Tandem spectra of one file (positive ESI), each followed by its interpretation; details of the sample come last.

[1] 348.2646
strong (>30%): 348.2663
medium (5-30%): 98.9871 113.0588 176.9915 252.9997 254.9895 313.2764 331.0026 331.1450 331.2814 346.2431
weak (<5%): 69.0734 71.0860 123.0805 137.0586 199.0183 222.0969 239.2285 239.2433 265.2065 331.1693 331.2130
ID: Fragments with one fitting formula: 71.0860 C5H11+. It comes off at 212 s.

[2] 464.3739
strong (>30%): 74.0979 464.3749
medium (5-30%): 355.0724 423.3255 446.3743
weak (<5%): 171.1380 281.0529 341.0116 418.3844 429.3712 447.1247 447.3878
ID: Tentative composition C28H50NO4+. This spectrum alone may not be enough to confirm it. It comes off at 243 s.

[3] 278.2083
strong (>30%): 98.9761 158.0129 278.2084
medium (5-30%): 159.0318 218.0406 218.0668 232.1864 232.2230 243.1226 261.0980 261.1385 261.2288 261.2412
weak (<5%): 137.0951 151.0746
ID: Tentative composition C15H29NNaO2+. Another ion of the same compound would help confirm this. Some main peaks are unassigned, so the spectrum may be mixed. It comes off at 189 s.

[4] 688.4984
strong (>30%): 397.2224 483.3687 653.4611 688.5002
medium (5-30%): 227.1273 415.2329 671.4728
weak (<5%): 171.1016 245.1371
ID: Tentative composition C37H70NO10+. It comes off at 149 s.
Fragment ions: m/z 688.5002 C37H70NO10+ precursor; m/z 671.4728 C37H67O10+ loss of NH3; m/z 653.4611 C37H65O9+ loss of H2O + NH3; m/z 483.3687 C28H51O6+; m/z 415.2329 C21H35O8+; m/z 227.1273 C12H19O4+; m/z 171.1016 C9H15O3+

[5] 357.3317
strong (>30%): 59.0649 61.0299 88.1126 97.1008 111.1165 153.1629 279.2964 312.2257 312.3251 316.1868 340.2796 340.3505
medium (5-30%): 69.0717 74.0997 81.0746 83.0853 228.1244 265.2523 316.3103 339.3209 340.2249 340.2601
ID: Fragments with one fitting formula: 153.1629 C11H21+, 111.1165 C8H15+, 97.1008 C7H13+, 88.1126 C5H14N+, 83.0853 C6H11+. It comes off at 220 s.

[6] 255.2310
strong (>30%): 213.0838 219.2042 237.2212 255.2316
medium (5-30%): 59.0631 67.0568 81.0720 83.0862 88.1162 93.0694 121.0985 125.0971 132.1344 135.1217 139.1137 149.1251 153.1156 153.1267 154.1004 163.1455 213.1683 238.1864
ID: A weak lead: FA 16:1, C16H30O2, [M+H]+. It comes off at 298 s.

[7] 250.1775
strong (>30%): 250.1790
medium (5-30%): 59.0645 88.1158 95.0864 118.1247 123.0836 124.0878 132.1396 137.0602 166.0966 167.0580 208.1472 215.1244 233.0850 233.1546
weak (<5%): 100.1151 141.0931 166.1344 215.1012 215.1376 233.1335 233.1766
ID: Composition C13H25NNaO2+; not identified further. Another ion of the same compound would help confirm this. It comes off at 143 s.

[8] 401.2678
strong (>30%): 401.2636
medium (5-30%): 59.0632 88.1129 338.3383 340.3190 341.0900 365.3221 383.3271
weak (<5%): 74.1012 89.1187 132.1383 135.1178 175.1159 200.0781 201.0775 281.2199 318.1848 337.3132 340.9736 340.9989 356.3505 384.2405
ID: Tentative composition C23H38NaO4+. Another ion of the same compound would help confirm this. It comes off at 137 s.

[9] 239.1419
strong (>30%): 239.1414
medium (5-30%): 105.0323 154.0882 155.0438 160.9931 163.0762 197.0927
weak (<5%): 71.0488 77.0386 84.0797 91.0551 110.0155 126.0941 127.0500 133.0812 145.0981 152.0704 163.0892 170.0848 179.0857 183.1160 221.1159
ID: Fragments with one fitting formula: 91.0551 C7H7+, 77.0386 C6H5+. It comes off at 288 s.

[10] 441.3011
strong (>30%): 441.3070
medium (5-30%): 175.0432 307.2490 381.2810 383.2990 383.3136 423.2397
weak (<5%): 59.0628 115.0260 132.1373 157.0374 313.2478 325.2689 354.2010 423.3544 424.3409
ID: Neutral losses: C2H4O2 to 381.2810. Fragments with one fitting formula: 132.1373 C7H18NO+. It comes off at 221 s.

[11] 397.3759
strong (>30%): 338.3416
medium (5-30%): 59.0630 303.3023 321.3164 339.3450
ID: Candidate ion formulas, none certain: C24H49N2O2+, score 0.19. It comes off at 266 s.

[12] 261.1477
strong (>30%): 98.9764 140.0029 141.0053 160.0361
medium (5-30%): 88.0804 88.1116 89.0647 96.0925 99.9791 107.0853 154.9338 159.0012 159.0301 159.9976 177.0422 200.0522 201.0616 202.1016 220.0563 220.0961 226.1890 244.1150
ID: Fragments with one fitting formula: 107.0853 C8H11+, 88.1116 C5H14N+. It comes off at 292 s.

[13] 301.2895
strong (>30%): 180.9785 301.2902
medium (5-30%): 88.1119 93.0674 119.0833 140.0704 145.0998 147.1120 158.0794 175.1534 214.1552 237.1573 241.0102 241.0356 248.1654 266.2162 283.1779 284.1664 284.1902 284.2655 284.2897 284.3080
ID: Fragments with one fitting formula: 88.1119 C5H14N+. It comes off at 227 s.

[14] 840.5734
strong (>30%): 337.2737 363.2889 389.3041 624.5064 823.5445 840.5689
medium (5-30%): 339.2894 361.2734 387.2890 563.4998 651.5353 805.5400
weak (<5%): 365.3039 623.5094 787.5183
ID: Tentative composition C46H83NO10P+. It comes off at 314 s.
Fragment ions: m/z 840.5689 C46H83NO10P+ precursor; m/z 823.5445 C46H80O10P+ loss of NH3; m/z 805.5400 C46H78O9P+ loss of H2O + NH3; m/z 563.4998 C36H67O4+; m/z 389.3041 C25H41O3+; m/z 387.2890 C25H39O3+; m/z 365.3039 C23H41O3+; m/z 363.2889 C23H39O3+; m/z 361.2734 C23H37O3+; m/z 339.2894 C21H39O3+; m/z 337.2737 C21H37O3+

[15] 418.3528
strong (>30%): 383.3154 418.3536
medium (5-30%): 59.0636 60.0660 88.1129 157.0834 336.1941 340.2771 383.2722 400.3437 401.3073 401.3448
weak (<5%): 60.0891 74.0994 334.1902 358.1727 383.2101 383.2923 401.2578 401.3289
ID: Neutral losses: H2O to 400.3437, H2O + NH3 to 383.3154. Fragments with one fitting formula: 88.1129 C5H14N+. It comes off at 143 s.

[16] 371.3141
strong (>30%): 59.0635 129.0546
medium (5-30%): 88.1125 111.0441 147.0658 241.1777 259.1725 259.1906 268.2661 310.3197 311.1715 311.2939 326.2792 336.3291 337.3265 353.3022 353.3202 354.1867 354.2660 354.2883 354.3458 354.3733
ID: Neutral losses: H2O to 353.3022, H2S to 337.3265. Fragments with one fitting formula: 88.1125 C5H14N+. It comes off at 236 s.

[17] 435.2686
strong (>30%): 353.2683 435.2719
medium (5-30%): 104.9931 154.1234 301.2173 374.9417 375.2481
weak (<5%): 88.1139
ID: Neutral losses: C2H4O2 to 375.2481. Fragments with one fitting formula: 154.1234 C9H16NO+. It comes off at 161 s.

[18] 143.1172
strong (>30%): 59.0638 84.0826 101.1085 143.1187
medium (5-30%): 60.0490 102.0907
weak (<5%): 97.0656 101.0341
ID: Tentative composition C7H15N2O+. This spectrum alone may not be enough to confirm it. It comes off at 166 s.

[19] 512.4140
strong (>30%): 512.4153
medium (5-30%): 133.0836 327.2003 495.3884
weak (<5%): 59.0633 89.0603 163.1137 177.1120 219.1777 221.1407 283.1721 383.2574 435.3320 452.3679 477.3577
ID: Neutral losses: NH3 to 495.3884. Fragments with one fitting formula: 89.0603 C4H9O2+. It comes off at 233 s.

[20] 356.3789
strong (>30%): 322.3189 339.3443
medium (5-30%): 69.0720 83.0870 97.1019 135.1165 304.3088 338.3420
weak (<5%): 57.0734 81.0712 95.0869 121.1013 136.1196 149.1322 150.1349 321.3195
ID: Fragments with one fitting formula: 135.1165 C10H15+, 97.1019 C7H13+. It comes off at 266 s.

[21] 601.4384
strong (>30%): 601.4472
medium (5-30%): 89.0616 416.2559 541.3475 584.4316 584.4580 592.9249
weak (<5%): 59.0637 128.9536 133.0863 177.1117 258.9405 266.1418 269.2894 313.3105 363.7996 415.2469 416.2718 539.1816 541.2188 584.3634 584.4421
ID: Fragments with one fitting formula: 133.0863 C6H13O3+. Commonly read as 133.0863 (polyethylene glycol unit), though other structures fit. It comes off at 165 s.

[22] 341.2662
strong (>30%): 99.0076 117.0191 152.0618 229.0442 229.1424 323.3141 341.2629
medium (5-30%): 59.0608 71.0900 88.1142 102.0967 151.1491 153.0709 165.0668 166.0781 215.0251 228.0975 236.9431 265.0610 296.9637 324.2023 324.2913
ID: Fragments with one fitting formula: 117.0191 C4H5O4+, 99.0076 C4H3O3+, 59.0608 C2H7N2+. It comes off at 205 s.

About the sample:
Source: Homo sapiens
Material: cultured cells
Genotype: ACADM knockdown (shACADM4)
Strain: GSC 8-11
Dataset: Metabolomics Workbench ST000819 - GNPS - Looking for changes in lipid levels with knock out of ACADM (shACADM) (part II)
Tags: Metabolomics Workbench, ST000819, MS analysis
